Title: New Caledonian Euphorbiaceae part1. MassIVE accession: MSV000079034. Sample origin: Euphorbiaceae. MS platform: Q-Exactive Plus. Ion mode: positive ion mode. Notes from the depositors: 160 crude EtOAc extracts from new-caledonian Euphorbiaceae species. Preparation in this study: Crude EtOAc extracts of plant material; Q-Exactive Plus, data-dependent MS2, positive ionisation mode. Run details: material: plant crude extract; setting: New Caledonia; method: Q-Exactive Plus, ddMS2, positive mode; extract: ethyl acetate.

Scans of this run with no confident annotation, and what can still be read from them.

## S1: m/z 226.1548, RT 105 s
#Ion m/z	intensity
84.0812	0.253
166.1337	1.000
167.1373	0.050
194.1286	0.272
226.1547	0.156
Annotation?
Low-mass fragments fit 166.1337 C9H16N3+, 84.0812 C5H10N+. No confident formula. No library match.

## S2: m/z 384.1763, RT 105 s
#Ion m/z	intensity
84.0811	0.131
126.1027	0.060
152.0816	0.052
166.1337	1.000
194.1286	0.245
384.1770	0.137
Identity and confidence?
Low-mass fragments fit 166.1337 C9H16N3+, 152.0816 C7H10N3O+, 84.0811 C5H10N+. No confident formula. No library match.

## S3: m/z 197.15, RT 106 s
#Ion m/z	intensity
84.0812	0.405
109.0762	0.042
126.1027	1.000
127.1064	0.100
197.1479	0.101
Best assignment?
No confident formula. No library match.

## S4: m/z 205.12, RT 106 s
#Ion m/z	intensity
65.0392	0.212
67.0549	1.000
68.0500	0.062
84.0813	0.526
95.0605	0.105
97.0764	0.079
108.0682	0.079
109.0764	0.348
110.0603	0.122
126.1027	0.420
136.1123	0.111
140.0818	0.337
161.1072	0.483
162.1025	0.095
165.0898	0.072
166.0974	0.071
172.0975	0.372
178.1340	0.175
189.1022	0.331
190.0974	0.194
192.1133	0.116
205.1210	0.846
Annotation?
Low-mass fragments fit 172.0975 C8H14NO3+, 166.0974 C8H12N3O+, 162.1025 C9H12N3+, 161.1072 C10H13N2+, 140.0818 C6H10N3O+, 136.1123 C9H14N+, 97.0764 C5H9N2+, 84.0813 C5H10N+, 68.0500 C4H6N+, 67.0549 C5H7+, 65.0392 C5H5+. No confident formula. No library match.

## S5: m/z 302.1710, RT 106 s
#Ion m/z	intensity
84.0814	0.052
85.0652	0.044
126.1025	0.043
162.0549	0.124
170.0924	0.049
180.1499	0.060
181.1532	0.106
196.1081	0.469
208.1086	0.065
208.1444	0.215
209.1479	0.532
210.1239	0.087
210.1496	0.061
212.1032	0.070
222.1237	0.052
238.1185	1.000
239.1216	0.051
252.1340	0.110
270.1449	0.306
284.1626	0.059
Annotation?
Low-mass fragments fit 84.0814 C5H10N+. No confident formula. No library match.

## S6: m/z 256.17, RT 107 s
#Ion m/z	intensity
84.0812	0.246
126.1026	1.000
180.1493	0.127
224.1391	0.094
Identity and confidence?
Low-mass fragments fit 84.0812 C5H10N+. No confident formula. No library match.

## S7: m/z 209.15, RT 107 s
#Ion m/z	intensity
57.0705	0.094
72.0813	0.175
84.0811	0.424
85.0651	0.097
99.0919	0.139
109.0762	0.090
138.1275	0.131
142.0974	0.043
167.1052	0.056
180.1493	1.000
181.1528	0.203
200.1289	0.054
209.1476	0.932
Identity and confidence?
Low-mass fragments fit 85.0651 C5H9O+, 72.0813 C4H10N+, 57.0705 C4H9+. No confident formula. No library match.

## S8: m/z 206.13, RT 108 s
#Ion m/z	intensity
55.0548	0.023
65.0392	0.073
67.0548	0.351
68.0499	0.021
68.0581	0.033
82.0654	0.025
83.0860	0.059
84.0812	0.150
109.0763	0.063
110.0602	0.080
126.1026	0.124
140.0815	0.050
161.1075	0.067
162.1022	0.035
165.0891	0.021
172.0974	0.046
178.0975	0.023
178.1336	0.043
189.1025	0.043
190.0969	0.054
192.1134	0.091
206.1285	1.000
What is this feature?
Low-mass fragments fit 162.1022 C9H12N3+, 161.1075 C10H13N2+, 140.0815 C6H10N3O+, 110.0602 C6H8NO+, 109.0763 C6H9N2+, 84.0812 C5H10N+, 83.0860 C6H11+, 82.0654 C5H8N+, 68.0499 C4H6N+, 67.0548 C5H7+, 65.0392 C5H5+, 55.0548 C4H7+. No confident formula. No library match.

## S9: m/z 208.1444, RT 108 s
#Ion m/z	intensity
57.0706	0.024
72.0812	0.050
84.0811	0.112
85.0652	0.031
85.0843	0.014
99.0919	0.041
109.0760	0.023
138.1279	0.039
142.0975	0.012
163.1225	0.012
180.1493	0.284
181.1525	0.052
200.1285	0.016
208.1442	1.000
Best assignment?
Low-mass fragments fit 138.1279 C9H16N+, 109.0760 C6H9N2+, 99.0919 C5H11N2+, 85.0652 C5H9O+, 84.0811 C5H10N+, 72.0812 C4H10N+, 57.0706 C4H9+. No confident formula. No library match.

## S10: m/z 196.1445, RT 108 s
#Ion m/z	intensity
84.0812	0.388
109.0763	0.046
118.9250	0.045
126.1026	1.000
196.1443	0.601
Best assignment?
Low-mass fragments fit 84.0812 C5H10N+. No confident formula. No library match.

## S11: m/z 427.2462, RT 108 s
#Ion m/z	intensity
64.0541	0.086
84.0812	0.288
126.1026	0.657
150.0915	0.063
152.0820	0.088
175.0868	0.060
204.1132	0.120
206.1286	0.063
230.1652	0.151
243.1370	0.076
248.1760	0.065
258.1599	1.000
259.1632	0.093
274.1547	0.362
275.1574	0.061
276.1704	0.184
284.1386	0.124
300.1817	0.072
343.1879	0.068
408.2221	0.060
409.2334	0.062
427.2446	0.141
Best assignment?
Low-mass fragments fit 152.0820 C7H10N3O+, 150.0915 C9H12NO+, 84.0812 C5H10N+. No confident formula. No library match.

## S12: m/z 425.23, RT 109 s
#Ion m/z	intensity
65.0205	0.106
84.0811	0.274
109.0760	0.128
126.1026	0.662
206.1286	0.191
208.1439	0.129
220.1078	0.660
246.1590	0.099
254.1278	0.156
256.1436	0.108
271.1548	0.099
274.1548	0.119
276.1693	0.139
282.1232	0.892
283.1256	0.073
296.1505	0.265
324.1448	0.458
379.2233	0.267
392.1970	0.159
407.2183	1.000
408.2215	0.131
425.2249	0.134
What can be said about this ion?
Low-mass fragments fit 109.0760 C6H9N2+, 84.0811 C5H10N+. No confident formula. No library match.

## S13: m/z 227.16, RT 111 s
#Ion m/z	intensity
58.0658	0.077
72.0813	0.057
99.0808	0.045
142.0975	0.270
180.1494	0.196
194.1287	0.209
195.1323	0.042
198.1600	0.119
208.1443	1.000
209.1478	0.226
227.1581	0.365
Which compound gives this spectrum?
Low-mass fragments fit 142.0975 C6H12N3O+, 72.0813 C4H10N+, 58.0658 C3H8N+. No confident formula. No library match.

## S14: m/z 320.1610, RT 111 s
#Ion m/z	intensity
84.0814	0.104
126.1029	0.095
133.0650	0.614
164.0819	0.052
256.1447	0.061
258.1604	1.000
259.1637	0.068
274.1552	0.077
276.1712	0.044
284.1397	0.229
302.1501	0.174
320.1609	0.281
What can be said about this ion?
Low-mass fragments fit 84.0814 C5H10N+. No confident formula. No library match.

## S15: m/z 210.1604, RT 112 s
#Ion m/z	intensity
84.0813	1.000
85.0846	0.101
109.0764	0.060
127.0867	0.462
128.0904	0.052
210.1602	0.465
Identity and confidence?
Low-mass fragments fit 127.0867 C6H11N2O+, 109.0764 C6H9N2+, 84.0813 C5H10N+. No confident formula. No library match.

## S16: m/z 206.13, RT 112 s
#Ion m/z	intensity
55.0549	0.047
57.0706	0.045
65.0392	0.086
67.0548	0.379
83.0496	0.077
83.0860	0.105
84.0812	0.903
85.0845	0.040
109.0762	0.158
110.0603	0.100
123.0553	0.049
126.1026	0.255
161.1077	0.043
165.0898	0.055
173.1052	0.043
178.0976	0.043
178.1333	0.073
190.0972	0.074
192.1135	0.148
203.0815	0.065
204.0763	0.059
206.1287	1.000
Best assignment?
Low-mass fragments fit 123.0553 C6H7N2O+, 110.0603 C6H8NO+, 109.0762 C6H9N2+, 84.0812 C5H10N+, 83.0860 C6H11+, 83.0496 C5H7O+, 67.0548 C5H7+, 65.0392 C5H5+, 57.0706 C4H9+, 55.0549 C4H7+. No confident formula. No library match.

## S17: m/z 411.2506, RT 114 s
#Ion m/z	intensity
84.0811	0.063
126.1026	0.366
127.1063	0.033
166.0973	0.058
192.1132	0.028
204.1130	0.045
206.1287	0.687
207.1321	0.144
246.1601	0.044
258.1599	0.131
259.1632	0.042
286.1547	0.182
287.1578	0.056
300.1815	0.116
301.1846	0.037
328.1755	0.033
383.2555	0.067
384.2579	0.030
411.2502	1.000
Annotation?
Possibly a dimer of the ion at 206.1287. Low-mass fragments fit 166.0973 C8H12N3O+, 84.0811 C5H10N+. No confident formula. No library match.

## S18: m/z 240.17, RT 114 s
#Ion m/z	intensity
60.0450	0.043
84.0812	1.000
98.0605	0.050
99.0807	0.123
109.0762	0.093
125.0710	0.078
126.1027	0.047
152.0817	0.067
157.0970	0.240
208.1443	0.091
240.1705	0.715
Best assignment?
Low-mass fragments fit 152.0817 C7H10N3O+, 125.0710 C6H9N2O+, 109.0762 C6H9N2+, 99.0807 C6H11O+, 84.0812 C5H10N+. No confident formula. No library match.

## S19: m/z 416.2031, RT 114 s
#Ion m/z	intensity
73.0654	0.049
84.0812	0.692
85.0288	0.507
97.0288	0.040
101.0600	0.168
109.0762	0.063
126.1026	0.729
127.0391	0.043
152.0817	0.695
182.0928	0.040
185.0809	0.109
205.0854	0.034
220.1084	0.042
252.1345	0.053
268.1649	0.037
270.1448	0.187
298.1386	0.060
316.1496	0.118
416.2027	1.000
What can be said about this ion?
Low-mass fragments fit 152.0817 C7H10N3O+, 127.0391 C6H7O3+, 109.0762 C6H9N2+, 101.0600 C5H9O2+, 97.0288 C5H5O2+, 85.0288 C4H5O2+, 84.0812 C5H10N+, 73.0654 C4H9O+. No confident formula. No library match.

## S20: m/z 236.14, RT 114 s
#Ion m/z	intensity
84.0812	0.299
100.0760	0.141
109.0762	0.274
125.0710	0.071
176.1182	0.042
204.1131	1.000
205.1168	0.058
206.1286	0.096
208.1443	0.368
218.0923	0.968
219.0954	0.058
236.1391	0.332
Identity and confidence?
Low-mass fragments fit 125.0710 C6H9N2O+, 109.0762 C6H9N2+, 100.0760 C5H10NO+, 84.0812 C5H10N+. No confident formula. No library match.

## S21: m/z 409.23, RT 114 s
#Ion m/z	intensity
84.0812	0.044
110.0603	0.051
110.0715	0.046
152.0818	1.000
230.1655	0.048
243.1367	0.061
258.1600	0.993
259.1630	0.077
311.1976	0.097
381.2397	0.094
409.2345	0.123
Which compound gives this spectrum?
Low-mass fragments fit 152.0818 C7H10N3O+, 110.0603 C6H8NO+. No confident formula. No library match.

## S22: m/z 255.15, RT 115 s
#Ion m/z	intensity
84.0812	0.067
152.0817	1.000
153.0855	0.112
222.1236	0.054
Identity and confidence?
Low-mass fragments fit 84.0812 C5H10N+. No confident formula. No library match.
